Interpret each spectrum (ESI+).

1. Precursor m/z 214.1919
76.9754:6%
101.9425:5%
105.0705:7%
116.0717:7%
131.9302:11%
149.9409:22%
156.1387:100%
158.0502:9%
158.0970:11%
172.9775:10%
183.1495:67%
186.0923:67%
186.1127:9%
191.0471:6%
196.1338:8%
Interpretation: Mass differences fit CH5N to 183.1495. Fragments with one fitting formula: 156.1387 C9H18NO+. No confident formula. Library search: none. It comes off at 274 s.

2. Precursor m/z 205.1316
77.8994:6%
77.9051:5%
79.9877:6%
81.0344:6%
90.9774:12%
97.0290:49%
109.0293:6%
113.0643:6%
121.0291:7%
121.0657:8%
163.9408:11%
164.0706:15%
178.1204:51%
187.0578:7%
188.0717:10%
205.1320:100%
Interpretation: Ion formula C10H18N2NaO+; adduct and structure open. This scan alone may not settle the call. It comes off at 278 s.

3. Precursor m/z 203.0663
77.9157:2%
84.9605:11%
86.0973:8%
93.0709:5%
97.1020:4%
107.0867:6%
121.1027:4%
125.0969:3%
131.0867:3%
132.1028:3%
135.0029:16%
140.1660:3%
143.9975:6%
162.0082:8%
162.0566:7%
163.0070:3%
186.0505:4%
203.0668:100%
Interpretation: Mass differences fit C5H8 to 135.0029. No confident formula. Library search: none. It comes off at 213 s.

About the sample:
Species: Mus musculus
Mass spectrometer: Q Exactive
Preparation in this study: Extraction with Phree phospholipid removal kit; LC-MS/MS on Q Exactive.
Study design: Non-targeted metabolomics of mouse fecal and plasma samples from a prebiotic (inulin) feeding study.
Material: plasma
Treatment: inulin prebiotic
Extract: Phree phospholipid removal kit
Project: Plasma and Fecal Samples
